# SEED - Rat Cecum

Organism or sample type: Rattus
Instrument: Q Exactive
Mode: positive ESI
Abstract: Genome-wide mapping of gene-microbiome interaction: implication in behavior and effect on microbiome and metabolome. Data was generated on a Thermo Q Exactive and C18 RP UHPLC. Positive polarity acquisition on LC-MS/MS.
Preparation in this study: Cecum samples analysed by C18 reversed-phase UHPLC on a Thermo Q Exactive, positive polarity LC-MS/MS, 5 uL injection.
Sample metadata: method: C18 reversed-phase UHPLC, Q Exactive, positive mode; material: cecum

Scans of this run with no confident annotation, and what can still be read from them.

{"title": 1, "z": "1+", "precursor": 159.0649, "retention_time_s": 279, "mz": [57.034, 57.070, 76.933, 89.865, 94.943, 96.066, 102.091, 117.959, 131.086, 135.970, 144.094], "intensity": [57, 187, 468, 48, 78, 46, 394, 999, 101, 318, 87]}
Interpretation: Reads as inorganic or metal-containing ion. This scan alone may not settle the call. Confidence 0.78.

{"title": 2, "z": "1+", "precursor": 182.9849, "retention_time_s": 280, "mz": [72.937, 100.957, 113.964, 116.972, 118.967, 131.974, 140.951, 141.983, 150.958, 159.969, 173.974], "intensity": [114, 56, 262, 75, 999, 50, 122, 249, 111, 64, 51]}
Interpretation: Reads as inorganic or metal-containing ion. Confidence 0.80.

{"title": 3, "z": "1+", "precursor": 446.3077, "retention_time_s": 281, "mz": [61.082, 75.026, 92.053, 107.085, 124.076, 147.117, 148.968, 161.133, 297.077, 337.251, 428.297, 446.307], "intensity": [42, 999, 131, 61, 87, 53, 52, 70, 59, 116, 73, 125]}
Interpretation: Ion formula probably C27H44NO2S+. Confidence 0.51.
Peak assignments: 75.026 C3H7S+; 92.053 C3H10NS+; 107.085 C8H11+; 124.076 C7H10NO+; 147.117 C11H15+; 161.133 C12H17+; 428.297 C27H42NOS+ (loss of H2O); 446.307 C27H44NO2S+ precursor
Possible structures for C27H45NO3S [M+H-H2O]+ (probability): CSCCNC(=O)CCC(C)C1CCC2C3C(=O)CC4CC(O)CCC4(C)C3CCC12C (in silico) (0.14); not listed (0.86)

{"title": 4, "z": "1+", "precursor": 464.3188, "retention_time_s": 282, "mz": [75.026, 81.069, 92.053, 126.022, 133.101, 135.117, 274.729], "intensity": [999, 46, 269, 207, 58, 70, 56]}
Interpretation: Ion formula probably C27H46NO3S+. Confidence 0.69.
Peak assignments: 75.026 C3H7S+; 81.069 C6H9+; 92.053 C3H10NS+; 126.022 C2H8NO3S+; 133.101 C10H13+; 135.117 C10H15+
Possible structures (probability): CSCCNC(=O)CCC(C)C1CCC2C3C(O)CC4CC(=O)CCC4(C)C3CCC12C as [M+H]+ (in silico) (0.11); CSCCNC(=O)CCC(C)C1CCC2C3C(O)C(O)C4CC(O)CCC4(C)C3CCC12C as [M+H-H2O]+ (0.04); not listed (0.85)

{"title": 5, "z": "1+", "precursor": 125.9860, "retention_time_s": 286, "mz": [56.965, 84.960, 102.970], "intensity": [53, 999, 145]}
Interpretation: Reads as calcium adduct ion (CaC3H4NO2+). Confidence 0.65.

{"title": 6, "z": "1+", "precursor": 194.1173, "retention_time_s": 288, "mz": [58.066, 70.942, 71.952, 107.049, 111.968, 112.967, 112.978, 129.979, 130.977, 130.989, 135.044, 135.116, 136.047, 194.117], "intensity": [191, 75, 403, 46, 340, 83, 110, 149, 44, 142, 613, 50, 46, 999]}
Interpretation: C11H16NO2+; most likely C11H16NO2 as [M]+. No structure assigned.

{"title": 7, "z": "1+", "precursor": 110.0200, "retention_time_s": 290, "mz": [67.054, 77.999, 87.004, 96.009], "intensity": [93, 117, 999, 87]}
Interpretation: Reads as magnesium adduct ion (MgC2H4N3O+). This scan alone may not settle the call. Confidence 0.90.

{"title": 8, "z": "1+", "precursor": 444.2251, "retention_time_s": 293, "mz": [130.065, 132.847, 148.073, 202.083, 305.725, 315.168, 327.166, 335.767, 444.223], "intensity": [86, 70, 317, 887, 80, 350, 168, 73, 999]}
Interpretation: Ion formula probably C25H31N3NaO3+. Likely class: Indoles and derivatives. Confidence 0.89.
Peak assignments: 130.065 C9H8N+; 148.073 C7H11NNaO+; 202.083 C10H13NNaO2+; 315.168 C16H24N2NaO3+ (loss of C9H7N); 444.223 C25H31N3NaO3+ precursor

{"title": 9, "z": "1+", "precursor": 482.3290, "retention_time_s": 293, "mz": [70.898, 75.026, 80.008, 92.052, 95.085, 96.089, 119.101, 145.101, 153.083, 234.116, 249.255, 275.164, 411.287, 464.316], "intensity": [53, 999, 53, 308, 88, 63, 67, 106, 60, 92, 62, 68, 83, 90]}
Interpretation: Tentatively CSCCNC(=O)CCC(C)C1CCC2C3C(O)C(O)C4CC(O)CCC4(C)C3CCC12C or a related isomer (C27H47NO4S, [M+H]+). Likely class: Steroids and steroid derivatives. Confidence 0.51.
Peak assignments: 75.026 C3H7S+; 92.052 C3H10NS+; 95.085 C7H11+; 145.101 C11H13+; 234.116 C10H20NO3S+; 275.164 C17H23O3+
Possible structures for C27H47NO4S [M+H]+ (probability): CSCCNC(=O)CCC(C)C1CCC2C3C(O)C(O)C4CC(O)CCC4(C)C3CCC12C (0.41); CSCCNC(=O)CCC(C)C1CCC2C3C(O)CC4CC(O)CCC4(C)C3CC(O)C12C (0.23); not listed (0.36)

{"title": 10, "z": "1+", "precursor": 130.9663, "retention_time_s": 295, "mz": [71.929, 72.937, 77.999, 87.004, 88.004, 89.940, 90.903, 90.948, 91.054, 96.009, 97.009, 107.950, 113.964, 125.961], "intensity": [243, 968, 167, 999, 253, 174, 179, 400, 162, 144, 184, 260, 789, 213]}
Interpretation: Reads as inorganic or metal-containing ion. Confidence 0.80.

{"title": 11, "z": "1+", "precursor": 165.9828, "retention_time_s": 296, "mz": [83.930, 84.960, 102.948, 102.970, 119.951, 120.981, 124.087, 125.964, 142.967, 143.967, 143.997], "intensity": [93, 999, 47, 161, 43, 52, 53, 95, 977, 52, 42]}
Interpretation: Reads as inorganic or metal-containing ion. Confidence 0.80.

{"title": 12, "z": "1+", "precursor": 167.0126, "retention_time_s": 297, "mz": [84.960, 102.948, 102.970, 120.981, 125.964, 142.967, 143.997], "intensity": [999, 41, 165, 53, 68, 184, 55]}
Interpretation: Reads as inorganic or metal-containing ion. Confidence 0.80.

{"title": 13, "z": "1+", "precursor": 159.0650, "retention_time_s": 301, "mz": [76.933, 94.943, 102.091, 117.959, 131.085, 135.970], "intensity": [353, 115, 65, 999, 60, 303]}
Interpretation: Reads as inorganic or metal-containing ion. Confidence 0.80.

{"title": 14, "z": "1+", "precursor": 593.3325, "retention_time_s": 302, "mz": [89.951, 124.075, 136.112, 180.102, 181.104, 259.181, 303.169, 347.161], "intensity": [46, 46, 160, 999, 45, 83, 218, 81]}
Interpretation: [M+H]+ of C33H44N4O6; best candidate, uncertain: Urobilinogen, CCC1=C(C)C(Cc2[nH]c(Cc3[nH]c(CC4NC(=O)C(C)=C4CC)c(C)c3CCC(=O)O)c(CCC(=O)O)c2C)NC1=O. Likely class: Tetrapyrroles and derivatives. Confidence 0.59.
Peak assignments: 124.075 C7H10NO+; 136.112 C9H14N+; 180.102 C10H14NO2+; 259.181 C16H23N2O+; 303.169 C17H23N2O3+
Possible structures for C33H44N4O6 [M+H]+ (probability): Urobilinogen, CCC1=C(C)C(Cc2[nH]c(Cc3[nH]c(CC4NC(=O)C(C)=C4CC)c(C)c3CCC(=O)O)c(CCC(=O)O)c2C)NC1=O (0.59); CCC1=C(C)C(Cc2[nH]c(Cc3[nH]c(CC4NC(=O)C(CC)=C4C)c(C)c3CCC(=O)O)c(CCC(=O)O)c2C)NC1=O (0.08); not listed (0.33)

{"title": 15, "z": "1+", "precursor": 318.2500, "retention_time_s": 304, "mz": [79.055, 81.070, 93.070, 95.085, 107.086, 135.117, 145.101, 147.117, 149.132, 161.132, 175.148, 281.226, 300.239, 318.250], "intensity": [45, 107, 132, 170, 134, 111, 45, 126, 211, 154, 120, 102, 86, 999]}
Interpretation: Ion formula probably C21H33O2+. The selected precursor is its M+1 isotope peak. Confidence 0.53.

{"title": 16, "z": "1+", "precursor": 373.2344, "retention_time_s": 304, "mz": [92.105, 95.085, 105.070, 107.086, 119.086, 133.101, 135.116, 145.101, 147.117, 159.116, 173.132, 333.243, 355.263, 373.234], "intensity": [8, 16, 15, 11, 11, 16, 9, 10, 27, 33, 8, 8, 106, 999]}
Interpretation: Ion formula probably C21H34NaO4+. Confidence 0.50.
Peak assignments: 95.085 C7H11+; 105.070 C8H9+; 107.086 C8H11+; 119.086 C9H11+; 133.101 C10H13+; 135.116 C10H15+; 145.101 C11H13+; 147.117 C11H15+; 159.116 C12H15+; 173.132 C13H17+; 333.243 C21H33O3+ (loss of HNaO); 373.234 C21H34NaO4+ precursor
Possible structures for C21H34O4 [M+Na]+ (probability): Tetrahydrocorticosterone, CC12CC(O)C3C(CCC4CC(O)CCC43C)C1CCC2C(=O)CO (0.38); not listed (0.62)

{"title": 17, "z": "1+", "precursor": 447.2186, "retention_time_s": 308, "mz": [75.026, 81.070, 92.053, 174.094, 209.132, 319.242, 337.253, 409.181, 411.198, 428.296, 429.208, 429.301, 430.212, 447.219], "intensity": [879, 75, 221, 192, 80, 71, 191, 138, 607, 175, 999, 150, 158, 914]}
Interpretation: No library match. Candidate ion formulas, none certain: C25H35O5S+ (score 0.23, explains 66%). Mass differences fit H2O to 429.208, 2 H2O to 411.198. By mass alone: 81.070 C6H9+.

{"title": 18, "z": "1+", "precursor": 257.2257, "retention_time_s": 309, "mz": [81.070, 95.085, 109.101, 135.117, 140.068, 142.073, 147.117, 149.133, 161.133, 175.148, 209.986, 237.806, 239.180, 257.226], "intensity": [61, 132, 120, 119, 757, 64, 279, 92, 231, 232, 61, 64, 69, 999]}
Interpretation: Ion formula C19H29+; adduct and structure open. Confidence 1.00.
Peak assignments: 81.070 C6H9+ (loss of C13H20); 95.085 C7H11+ (loss of C12H18); 109.101 C8H13+ (loss of C11H16); 135.117 C10H15+ (loss of C9H14); 147.117 C11H15+ (loss of C8H14); 149.133 C11H17+ (loss of C8H12); 161.133 C12H17+ (loss of C7H12); 175.148 C13H19+ (loss of C6H10); 257.226 C19H29+ precursor
Possible structures (probability): Androstane-3,17-diol, CC12CCC3C(CCC4CC(O)CCC43C)C1CCC2O as [M+H-2H2O]+ (0.30); Androstenol, CC12C=CCC1C1CCC3CC(O)CCC3(C)C1CC2 as [M+H-H2O]+ (0.11); CC12CCCC=C1CCC1C2CCC2(C)C(O)CCC12 as [M+H-H2O]+ (0.09); CC12CCCCC1=CCC1C2=CCC2(C)CCCC12 as [M+H]+ (0.04); not listed (0.46)

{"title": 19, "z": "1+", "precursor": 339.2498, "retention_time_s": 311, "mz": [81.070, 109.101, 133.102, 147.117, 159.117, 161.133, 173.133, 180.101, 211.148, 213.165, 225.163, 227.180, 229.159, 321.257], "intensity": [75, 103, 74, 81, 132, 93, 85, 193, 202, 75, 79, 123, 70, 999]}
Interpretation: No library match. No confident formula. By mass alone: 109.101 C8H13+, 81.070 C6H9+.

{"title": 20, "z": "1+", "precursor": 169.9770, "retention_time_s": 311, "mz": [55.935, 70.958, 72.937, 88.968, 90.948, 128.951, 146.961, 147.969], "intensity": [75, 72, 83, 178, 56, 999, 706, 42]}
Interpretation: Reads as inorganic or metal-containing ion. Confidence 0.80.

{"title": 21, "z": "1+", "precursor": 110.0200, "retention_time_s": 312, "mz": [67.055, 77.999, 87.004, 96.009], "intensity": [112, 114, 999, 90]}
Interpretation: Reads as magnesium adduct ion (MgC2H4N3O+). This scan alone may not settle the call. Confidence 0.90.

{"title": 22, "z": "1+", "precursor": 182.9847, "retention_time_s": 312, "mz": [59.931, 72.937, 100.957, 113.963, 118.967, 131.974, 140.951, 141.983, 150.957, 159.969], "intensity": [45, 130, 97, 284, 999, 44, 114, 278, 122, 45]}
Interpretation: Reads as inorganic or metal-containing ion. Confidence 0.80.

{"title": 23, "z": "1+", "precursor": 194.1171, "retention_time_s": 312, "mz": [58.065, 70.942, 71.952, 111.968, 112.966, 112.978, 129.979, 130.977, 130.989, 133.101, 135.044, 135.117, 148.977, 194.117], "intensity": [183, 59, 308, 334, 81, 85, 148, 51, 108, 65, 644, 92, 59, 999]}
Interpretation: C11H16NO2+; most likely C11H16NO2 as [M]+. No structure assigned.

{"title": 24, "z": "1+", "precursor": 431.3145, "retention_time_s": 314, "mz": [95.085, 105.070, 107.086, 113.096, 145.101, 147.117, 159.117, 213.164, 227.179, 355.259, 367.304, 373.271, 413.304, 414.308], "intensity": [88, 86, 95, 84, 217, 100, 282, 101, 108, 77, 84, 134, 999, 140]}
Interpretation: C27H43O4+; most likely C27H46O6 as [M+H-2H2O]+. No structure assigned. Likely class: Steroids and steroid derivatives. Confidence 0.71.
Peak assignments: 95.085 C7H11+; 105.070 C8H9+; 107.086 C8H11+; 113.096 C7H13O+; 145.101 C11H13+; 147.117 C11H15+; 159.117 C12H15+; 213.164 C16H21+; 227.179 C17H23+; 413.304 C27H41O3+ (loss of H2O)
Possible structures (probability): CC(CCCC(C)(O)C(=O)O)C1CCC2C3C(O)CC4CC(O)CCC4(C)C3CC(O)C12C as [M+H-2H2O]+ (0.12); CC(=CCCC(C)C1CCC2C3C(O)CC4CC(O)CCC4(C)C3CC(O)C12C)C(=O)O as [M+H-H2O]+ (0.04); CC(CCC(O)C(C)C(=O)O)C1CCC2C3C(O)CC4CC(O)CCC4(C)C3CC(O)C12C as [M+H-2H2O]+ (0.03); not listed (0.81)

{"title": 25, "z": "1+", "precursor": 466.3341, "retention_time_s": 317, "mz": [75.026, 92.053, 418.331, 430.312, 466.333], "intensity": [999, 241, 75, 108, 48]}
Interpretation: Tentatively CSCCNC(=O)CCC(C)C1CCC2C3C(O)CC4CC(O)CCC4(C)C3CCC12C or a related isomer (C27H47NO3S, [M+H]+). Likely class: Steroids and steroid derivatives. Confidence 0.52.
Peak assignments: 75.026 C3H7S+; 92.053 C3H10NS+; 418.331 C26H44NO3+ (loss of CH4S); 466.333 C27H48NO3S+ precursor
Possible structures for C27H47NO3S [M+H]+ (probability): CSCCNC(=O)CCC(C)C1CCC2C3C(O)CC4CC(O)CCC4(C)C3CCC12C (0.20); CSCCNC(=O)CCC(C)C1CCC2C3CCC4CC(O)CCC4(C)C3CC(O)C12C (0.08); CSCCNC(=O)CCC(C)C1CCC2C3CC(O)C4CC(O)CCC4(C)C3CCC12C (in silico) (0.05); not listed (0.67)

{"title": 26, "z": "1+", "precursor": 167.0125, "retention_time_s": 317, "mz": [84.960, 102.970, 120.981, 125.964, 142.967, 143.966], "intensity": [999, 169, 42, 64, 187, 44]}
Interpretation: Reads as inorganic or metal-containing ion. Confidence 0.80.

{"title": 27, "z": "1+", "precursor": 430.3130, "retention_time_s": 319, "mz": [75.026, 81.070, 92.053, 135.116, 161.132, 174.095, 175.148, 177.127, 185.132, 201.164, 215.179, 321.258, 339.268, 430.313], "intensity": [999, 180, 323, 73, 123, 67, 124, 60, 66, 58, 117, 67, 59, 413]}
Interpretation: C27H44NOS+; most likely C27H47NO3S as [M+H-2H2O]+. No structure assigned. Confidence 0.80.
Peak assignments: 75.026 C3H7S+; 81.070 C6H9+; 92.053 C3H10NS+; 135.116 C10H15+; 161.132 C12H17+; 174.095 C8H16NOS+; 175.148 C13H19+; 177.127 C12H17O+; 185.132 C14H17+; 201.164 C15H21+; 215.179 C16H23+; 321.258 C24H33+ (loss of C3H11NOS); 339.268 C24H35O+ (loss of C3H9NS); 430.313 C27H44NOS+ precursor
Possible structures for C27H47NO3S [M+H-2H2O]+ (probability): CSCCNC(=O)CCC(C)C1CCC2C3C(O)CC4CC(O)CCC4(C)C3CCC12C (0.24); CSCCNC(=O)CCC(C)C1CCC2C3CC(O)C4CC(O)CCC4(C)C3CCC12C (in silico) (0.11); CSCCNC(=O)CCC(C)C1CCC2C3CCC4CC(O)CCC4(C)C3CC(O)C12C (0.04); not listed (0.61)

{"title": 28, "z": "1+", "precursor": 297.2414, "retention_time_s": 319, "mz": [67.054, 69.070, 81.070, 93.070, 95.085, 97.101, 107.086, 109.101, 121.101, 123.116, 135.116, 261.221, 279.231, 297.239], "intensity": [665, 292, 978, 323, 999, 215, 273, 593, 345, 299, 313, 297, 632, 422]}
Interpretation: A weak lead: FA 18:1;O2, C18H34O4, [M+H-H2O]+. Confidence 0.55.
Peak assignments: 67.054 C5H7+; 69.070 C5H9+; 81.070 C6H9+; 93.070 C7H9+; 95.085 C7H11+; 97.101 C7H13+; 107.086 C8H11+ (loss of C10H22O3); 109.101 C8H13+ (loss of C10H20O3); 121.101 C9H13+ (loss of C9H20O3); 123.116 C9H15+ (loss of C9H18O3); 135.116 C10H15+ (loss of C8H18O3); 261.221 C18H29O+ (loss of 2 H2O); 279.231 C18H31O2+ (loss of H2O); 297.239 C18H33O3+ precursor

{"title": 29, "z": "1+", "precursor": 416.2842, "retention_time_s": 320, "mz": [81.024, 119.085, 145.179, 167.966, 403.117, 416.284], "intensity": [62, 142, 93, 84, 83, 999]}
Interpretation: Ion formula probably C24H40NaO4+. The selected precursor is its M+1 isotope peak.
